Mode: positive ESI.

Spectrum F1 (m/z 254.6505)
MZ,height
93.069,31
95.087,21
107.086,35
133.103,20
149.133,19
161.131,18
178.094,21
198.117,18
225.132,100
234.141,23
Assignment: No annotation. RT 6.0 min.

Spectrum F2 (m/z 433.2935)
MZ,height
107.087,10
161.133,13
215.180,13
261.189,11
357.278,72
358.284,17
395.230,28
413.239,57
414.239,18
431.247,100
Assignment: Ion formula C24H42NaO5+; adduct and structure open. This ion alone may not settle the call. Some main peaks are unassigned, so the spectrum may be mixed. RT 6.0 min.

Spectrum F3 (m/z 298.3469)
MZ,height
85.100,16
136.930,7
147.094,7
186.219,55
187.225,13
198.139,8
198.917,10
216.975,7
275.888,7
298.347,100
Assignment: Tentative composition C20H44N+. RT 5.8 min.

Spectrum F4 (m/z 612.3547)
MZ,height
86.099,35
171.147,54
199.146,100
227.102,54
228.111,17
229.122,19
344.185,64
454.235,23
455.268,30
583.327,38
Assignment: No annotation. RT 3.3 min.

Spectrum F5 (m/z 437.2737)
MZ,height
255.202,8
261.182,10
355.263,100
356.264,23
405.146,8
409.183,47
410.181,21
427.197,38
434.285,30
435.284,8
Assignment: Tentative composition C25H41O4S+. A better scan would help confirm this. Some main peaks are unassigned, so the spectrum may be mixed. RT 4.9 min.

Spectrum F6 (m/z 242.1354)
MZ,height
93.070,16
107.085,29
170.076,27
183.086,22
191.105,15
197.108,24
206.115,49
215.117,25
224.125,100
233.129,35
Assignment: Mass differences fit H2O to 224.125, 2 H2O to 206.115. RT 4.9 min.

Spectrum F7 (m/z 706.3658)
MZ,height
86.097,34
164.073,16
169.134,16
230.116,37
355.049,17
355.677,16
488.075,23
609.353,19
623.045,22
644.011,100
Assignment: Low-mass fragments fit 169.134 C9H17N2O+, 86.097 C5H12N+. RT 3.5 min.

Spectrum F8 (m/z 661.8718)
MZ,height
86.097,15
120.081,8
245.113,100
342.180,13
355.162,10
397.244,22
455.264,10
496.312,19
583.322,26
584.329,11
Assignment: Low-mass fragments fit 120.081 C8H10N+, 86.097 C5H12N+. RT 3.2 min.

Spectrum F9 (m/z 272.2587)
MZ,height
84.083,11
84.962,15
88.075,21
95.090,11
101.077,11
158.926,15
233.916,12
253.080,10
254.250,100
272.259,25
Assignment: C16H34NO2+; most likely C16H33NO2 as [M+H]+. No structure assigned. RT 4.5 min.

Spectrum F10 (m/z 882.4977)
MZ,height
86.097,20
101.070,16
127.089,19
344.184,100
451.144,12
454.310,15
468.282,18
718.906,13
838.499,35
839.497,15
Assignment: Low-mass fragments fit 86.097 C5H12N+. RT 3.4 min.

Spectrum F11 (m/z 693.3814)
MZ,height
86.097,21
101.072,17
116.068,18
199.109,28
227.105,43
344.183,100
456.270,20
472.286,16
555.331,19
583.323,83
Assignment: Low-mass fragments fit 101.072 C4H9N2O+, 86.097 C5H12N+. RT 3.2 min.

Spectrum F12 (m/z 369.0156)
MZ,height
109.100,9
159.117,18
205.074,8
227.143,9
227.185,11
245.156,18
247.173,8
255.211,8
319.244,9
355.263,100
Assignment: Low-mass fragments fit 159.117 C12H15+, 109.100 C8H13+. RT 5.0 min.

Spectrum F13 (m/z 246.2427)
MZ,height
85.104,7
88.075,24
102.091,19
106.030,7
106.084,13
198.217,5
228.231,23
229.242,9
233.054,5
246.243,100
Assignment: Ion formula C14H32NO2+; adduct and structure open. RT 3.6 min.

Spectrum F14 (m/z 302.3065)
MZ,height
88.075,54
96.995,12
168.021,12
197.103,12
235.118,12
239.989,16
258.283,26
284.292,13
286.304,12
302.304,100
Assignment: Tentative composition C18H40NO2+. RT 5.1 min.

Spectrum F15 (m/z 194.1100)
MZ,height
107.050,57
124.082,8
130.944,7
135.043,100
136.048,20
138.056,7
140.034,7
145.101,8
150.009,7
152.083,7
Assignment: Unknown. RT 4.3 min.

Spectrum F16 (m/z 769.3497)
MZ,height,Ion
86.094,27,
243.139,18,C16H19O2+
245.108,21,
371.171,16,
672.303,20,
679.411,18,
697.370,17,
722.355,16,
744.513,16,
769.356,100,C39H50N6NaO9+ (precursor)
Assignment: Tentative composition C39H50N6NaO9+. This ion alone may not settle the call. Confidence 0.53. RT 3.5 min.

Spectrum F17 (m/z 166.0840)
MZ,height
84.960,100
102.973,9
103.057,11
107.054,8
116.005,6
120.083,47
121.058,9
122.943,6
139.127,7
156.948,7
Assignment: Tentative composition C7H13NNaO2+. Possibly formed in the source. Some main peaks are unassigned, so the spectrum may be mixed. RT 4.0 min.

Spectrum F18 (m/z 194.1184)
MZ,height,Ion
107.050,41,C7H7O+ loss of C4H9NO
107.974,6,
109.076,4,
113.964,4,
117.003,5,
135.044,100,C8H7O2+ loss of C3H9N
139.007,4,
151.121,4,
154.077,6,
194.117,17,C11H16NO2+ (precursor)
Assignment: Ion formula C11H16NO2+; adduct and structure open. A better scan would help confirm this. Confidence 0.98. RT 5.0 min.

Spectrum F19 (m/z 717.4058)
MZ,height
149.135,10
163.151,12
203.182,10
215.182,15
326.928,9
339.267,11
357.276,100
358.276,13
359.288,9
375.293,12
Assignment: Tentative composition C36H61O14+. A better scan would help confirm this. RT 4.7 min.

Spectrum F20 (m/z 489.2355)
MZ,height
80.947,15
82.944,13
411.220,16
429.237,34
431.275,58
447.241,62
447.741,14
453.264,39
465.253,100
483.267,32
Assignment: Unknown. RT 4.9 min.

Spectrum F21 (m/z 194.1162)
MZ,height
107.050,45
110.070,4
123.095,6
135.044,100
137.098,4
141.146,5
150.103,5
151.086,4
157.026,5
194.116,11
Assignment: Mass differences fit C3H9N to 135.044. RT 5.7 min.

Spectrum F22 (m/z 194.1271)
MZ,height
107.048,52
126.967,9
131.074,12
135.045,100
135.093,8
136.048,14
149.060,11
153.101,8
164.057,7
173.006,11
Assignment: Unassigned. RT 5.7 min.

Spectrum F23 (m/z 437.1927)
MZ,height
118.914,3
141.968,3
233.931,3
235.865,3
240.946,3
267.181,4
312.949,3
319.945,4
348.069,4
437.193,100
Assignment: Tentative composition C24H30NaO6+. A better scan would help confirm this. RT 5.5 min.

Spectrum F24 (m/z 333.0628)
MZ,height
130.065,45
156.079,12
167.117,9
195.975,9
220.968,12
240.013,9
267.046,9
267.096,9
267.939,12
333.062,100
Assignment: Ion formula C12H14N4NaO4S+; adduct and structure open. This ion alone may not settle the call. RT 3.4 min.

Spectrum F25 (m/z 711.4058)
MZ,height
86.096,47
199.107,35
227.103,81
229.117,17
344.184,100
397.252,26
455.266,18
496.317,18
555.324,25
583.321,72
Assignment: Low-mass fragments fit 86.096 C5H12N+. RT 3.4 min.

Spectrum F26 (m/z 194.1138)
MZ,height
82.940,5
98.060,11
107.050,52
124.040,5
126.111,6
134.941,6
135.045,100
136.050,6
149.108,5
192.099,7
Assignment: Low-mass fragments fit 98.060 C5H8NO+. RT 4.7 min.

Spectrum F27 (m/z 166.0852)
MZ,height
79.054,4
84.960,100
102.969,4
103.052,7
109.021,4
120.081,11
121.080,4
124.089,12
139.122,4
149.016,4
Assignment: Tentative composition C9H12NO2+. A better scan would help confirm this. Some main peaks are unassigned, so the spectrum may be mixed. RT 5.1 min.

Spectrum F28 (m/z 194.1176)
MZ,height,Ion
80.991,8,
84.959,16,
91.058,9,
107.049,67,C7H7O+ loss of C4H9NO
133.064,9,C9H9O+ loss of C2H7NO
135.045,100,C8H7O2+ loss of C3H9N
136.050,12,
152.948,8,
154.080,9,
194.114,9,
Assignment: Ion formula C11H16NO2+; adduct and structure open. A better scan would help confirm this. Confidence 0.98. RT 4.2 min.
Possible structures (probability): (4-carboxyphenyl)methyl-trimethylazanium, C[N+](C)(C)Cc1ccc(C(=O)O)cc1 as [M]+: 0.13; 2-phenyl-2-(trimethylazaniumyl)acetate, C[N+](C)(C)C(C(=O)[O-])c1ccccc1 as [M+H]+: 0.03; C[N+](C)(C)CC(=O)c1ccc(O)cc1 as [M]+ (in silico): 0.03; none of these: 0.81

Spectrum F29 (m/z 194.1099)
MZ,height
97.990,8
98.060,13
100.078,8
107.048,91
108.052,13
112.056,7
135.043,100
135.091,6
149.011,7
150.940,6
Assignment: No annotation. RT 5.4 min.

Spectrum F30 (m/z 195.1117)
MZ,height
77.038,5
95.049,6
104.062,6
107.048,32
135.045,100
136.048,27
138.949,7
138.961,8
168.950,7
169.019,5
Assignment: Tentative composition C10H15N2O2+. A better scan would help confirm this. RT 5.6 min.

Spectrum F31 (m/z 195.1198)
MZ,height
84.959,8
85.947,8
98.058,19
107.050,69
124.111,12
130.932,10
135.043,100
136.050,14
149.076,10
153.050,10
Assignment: Tentative composition C11H16NO2+. The selected precursor is its M+1 isotope peak. RT 4.6 min.

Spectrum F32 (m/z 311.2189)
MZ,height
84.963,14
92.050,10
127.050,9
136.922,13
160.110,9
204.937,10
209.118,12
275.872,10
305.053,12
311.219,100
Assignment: Tentative composition C16H32NaO4+. This ion alone may not settle the call. RT 5.2 min.

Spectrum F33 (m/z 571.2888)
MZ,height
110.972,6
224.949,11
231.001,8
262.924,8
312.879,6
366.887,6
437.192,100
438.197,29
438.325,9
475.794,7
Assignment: Tentative composition C32H43O9+. A better scan would help confirm this. RT 5.5 min.

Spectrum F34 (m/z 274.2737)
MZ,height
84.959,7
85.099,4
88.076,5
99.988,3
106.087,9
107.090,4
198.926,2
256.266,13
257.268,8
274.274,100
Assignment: Tentative composition C16H36NO2+. RT 4.3 min.

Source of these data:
Species: Prevotella buccae
Acquired on: maXis
Method: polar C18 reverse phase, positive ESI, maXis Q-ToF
Extract: methanol
Time: 72 h anaerobic incubation
Material: bacterial culture
Medium: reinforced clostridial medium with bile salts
Strain: Prevotella buccae D17
Data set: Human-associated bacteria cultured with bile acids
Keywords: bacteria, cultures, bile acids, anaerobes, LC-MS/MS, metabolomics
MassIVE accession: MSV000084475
